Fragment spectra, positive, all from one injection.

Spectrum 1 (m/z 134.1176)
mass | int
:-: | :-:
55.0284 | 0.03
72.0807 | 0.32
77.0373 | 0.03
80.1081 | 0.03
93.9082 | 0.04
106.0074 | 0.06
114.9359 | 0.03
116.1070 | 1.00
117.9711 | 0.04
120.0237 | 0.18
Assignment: Ion formula probably C6H16NO2+. The call may need more than this one scan. Confidence 0.83. Eluted at 15 s.
Peak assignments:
116.1070 = C6H14NO+ (loss of H2O)
72.0807 = C4H10N+ (loss of C2H6O2)

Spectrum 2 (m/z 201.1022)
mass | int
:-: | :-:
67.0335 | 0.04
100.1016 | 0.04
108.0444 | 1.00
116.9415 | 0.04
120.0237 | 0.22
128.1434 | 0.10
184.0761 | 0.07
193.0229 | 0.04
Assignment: Tentatively 4,4`-Oxydianiline, Nc1ccc(Oc2ccc(N)cc2)cc1 (C12H12N2O, [M+H]+). The call may need more than this one scan. Confidence 0.59. Eluted at 29 s.
Candidates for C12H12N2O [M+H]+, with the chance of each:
4,4`-Oxydianiline, Nc1ccc(Oc2ccc(N)cc2)cc1 0.59
other 0.41
Peak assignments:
184.0761 = C12H10NO+ (loss of NH3)
108.0444 = C6H6NO+ (loss of C6H7N)

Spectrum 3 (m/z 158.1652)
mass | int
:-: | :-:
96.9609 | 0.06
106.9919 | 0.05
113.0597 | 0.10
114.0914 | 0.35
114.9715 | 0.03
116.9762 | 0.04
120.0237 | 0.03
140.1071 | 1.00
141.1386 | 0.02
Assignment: Ion formula probably C8H20N3+. The call may need more than this one scan. Some main peaks are unassigned, so the spectrum may be mixed. Eluted at 39 s.

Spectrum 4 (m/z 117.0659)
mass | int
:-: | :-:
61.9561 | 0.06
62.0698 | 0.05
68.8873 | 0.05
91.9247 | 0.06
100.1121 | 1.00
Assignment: C4H9N2O2+; most likely C4H8N2O2 as [M+H]+. No structure assigned. Some main peaks are unassigned, so the spectrum may be mixed. Eluted at 148 s.

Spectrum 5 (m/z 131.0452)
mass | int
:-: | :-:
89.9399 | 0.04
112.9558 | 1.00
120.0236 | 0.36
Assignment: Ion formula probably C4H7N2O3+. This ion alone may not settle the call. Some main peaks are unassigned, so the spectrum may be mixed. Eluted at 181 s.

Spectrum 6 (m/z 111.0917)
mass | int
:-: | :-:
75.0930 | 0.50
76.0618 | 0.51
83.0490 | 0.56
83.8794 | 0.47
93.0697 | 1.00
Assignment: Ion formula probably C6H11N2+. Some main peaks are unassigned, so the spectrum may be mixed. Eluted at 184 s.

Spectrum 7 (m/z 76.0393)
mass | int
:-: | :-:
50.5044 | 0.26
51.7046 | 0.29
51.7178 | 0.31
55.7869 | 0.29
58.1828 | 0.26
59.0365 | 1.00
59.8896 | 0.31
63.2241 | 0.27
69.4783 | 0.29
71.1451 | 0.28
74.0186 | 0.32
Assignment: C2H6NO2+; most likely C2H5NO2 as [M+H]+. No structure assigned. Some main peaks are unassigned, so the spectrum may be mixed. Eluted at 200 s.

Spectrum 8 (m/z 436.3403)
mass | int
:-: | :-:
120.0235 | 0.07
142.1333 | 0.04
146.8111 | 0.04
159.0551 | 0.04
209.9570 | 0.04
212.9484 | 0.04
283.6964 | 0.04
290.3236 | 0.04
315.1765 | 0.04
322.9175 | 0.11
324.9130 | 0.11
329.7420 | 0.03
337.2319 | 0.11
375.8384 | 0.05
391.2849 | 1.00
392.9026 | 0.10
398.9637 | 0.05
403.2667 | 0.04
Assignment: Ion formula probably C26H46NO4+. Confidence 0.62. Eluted at 211 s.
Peak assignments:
391.2849 = C24H39O4+ (loss of C2H7N)

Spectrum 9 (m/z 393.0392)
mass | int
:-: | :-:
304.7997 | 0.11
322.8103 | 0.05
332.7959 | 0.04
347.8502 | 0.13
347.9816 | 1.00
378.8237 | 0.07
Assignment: Precursor loses C2H7N to 347.9816. Tentative formulas, best first: C16H13N2O8S+, score 0.09. Eluted at 298 s.

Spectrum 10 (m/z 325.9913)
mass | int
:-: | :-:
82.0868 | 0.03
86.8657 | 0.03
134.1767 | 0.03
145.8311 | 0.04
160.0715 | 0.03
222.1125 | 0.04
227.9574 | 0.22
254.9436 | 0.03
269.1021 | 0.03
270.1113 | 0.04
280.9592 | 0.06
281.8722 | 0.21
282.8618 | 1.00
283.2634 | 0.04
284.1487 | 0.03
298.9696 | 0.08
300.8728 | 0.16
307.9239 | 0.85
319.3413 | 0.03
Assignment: Reads as inorganic or metal-containing ion. Confidence 0.80. Eluted at 396 s.

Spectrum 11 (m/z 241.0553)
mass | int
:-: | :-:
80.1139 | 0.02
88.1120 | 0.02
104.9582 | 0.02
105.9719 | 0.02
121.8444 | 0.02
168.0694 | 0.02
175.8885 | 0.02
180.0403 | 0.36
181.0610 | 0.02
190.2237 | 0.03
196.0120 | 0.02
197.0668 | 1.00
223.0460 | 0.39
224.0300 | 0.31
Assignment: Precursor loses NH3 to 224.0300, H2O to 223.0460, CO2 to 197.0668. Tentative formulas, best first: C8H9N4O5+, score 0.51. If right, neutral C8H8N4O5, [M+H]+. If C8H9N4O5+: peaks explained: 224.0300 C8H6N3O5+, 223.0460 C8H7N4O4+, 197.0668 C7H9N4O3+, 180.0403 C7H6N3O3+. Eluted at 412 s.

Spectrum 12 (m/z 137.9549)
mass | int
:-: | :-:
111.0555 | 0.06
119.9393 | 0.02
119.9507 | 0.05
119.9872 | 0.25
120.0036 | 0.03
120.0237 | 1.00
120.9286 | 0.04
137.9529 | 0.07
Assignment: Ion formula probably C2H5BrNO+. Some main peaks are unassigned, so the spectrum may be mixed. Eluted at 448 s.

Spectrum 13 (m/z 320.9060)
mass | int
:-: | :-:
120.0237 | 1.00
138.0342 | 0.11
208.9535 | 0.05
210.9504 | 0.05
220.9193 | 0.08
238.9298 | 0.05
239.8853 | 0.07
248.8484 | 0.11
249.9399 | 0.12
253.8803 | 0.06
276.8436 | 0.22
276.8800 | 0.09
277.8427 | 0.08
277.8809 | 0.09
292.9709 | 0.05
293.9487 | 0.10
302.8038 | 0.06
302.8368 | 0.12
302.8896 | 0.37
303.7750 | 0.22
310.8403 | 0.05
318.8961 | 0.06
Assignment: Reads as inorganic or metal-containing ion. Confidence 0.80. Eluted at 458 s.

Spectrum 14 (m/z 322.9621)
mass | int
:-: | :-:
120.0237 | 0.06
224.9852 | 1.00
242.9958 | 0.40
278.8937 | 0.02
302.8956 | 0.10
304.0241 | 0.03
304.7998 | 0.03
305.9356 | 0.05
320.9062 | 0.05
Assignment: Reads as inorganic or metal-containing ion. Confidence 0.80. Eluted at 466 s.

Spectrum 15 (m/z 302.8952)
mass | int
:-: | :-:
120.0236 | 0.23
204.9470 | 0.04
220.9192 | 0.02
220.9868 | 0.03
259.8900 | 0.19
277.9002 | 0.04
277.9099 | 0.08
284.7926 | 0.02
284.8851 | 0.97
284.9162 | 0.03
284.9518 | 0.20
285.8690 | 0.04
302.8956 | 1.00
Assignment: Reads as inorganic or metal-containing ion. Confidence 0.80. Eluted at 476 s.

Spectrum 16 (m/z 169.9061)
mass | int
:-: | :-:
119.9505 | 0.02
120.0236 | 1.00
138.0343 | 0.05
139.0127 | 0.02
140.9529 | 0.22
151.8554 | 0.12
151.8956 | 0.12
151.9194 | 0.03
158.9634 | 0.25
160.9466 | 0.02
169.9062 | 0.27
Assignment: Reads as inorganic or metal-containing ion. Confidence 0.80. Eluted at 483 s.

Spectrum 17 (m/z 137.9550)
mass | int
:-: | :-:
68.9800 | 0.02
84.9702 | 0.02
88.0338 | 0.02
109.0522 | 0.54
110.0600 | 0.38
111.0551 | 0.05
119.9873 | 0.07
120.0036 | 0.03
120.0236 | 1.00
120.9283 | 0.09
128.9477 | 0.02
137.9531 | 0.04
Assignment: Ion formula probably C2H5BrNO+. Some main peaks are unassigned, so the spectrum may be mixed. Eluted at 509 s.

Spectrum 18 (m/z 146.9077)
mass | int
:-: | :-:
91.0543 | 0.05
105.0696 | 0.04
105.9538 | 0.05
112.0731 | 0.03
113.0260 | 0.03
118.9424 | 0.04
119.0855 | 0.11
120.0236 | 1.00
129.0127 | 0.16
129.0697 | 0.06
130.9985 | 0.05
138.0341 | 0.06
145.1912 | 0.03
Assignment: No annotation. Eluted at 527 s.

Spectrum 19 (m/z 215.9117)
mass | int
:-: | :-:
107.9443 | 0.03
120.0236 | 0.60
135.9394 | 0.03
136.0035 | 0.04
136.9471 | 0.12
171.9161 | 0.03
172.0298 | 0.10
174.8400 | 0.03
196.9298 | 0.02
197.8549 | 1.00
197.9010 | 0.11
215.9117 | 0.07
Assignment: Reads as inorganic or metal-containing ion. Confidence 0.80. Eluted at 549 s.

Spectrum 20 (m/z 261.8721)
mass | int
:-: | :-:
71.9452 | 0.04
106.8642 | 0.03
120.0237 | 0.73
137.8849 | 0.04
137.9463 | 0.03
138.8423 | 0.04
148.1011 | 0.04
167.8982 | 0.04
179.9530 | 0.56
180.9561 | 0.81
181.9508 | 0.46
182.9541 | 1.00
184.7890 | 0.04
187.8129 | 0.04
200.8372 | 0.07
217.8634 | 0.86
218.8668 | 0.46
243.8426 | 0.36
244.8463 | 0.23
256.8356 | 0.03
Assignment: Precursor loses NH3 to 244.8463, HNCO to 218.8668. Eluted at 552 s.

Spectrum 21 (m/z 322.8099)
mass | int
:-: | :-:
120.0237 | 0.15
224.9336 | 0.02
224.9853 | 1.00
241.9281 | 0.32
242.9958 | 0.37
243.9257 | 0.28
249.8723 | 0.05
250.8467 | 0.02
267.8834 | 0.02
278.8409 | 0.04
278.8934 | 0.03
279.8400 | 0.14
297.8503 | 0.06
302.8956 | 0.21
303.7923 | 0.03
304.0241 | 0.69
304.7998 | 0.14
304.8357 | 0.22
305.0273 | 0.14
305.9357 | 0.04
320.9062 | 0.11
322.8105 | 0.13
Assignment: Reads as inorganic or metal-containing ion. Confidence 0.80. Eluted at 595 s.

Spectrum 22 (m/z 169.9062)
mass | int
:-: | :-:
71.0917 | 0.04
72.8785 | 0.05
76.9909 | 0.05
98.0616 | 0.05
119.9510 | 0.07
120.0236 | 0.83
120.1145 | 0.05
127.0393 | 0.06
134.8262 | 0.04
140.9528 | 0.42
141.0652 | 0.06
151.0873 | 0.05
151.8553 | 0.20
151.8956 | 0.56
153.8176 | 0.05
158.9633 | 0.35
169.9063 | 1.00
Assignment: Reads as inorganic or metal-containing ion. Confidence 0.80. Eluted at 610 s.

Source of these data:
Source given for the study: environmental samples
MS platform: LTQ Orbitrap Velos Pro
Preparation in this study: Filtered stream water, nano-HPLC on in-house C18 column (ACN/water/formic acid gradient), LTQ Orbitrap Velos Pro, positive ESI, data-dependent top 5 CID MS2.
Material: stream water
Health: hydraulic fracturing unimpacted
Treatment: DBNPA biocide
Setting: East Elk stream
Microcosm type: biotic
Time: day 28
Title: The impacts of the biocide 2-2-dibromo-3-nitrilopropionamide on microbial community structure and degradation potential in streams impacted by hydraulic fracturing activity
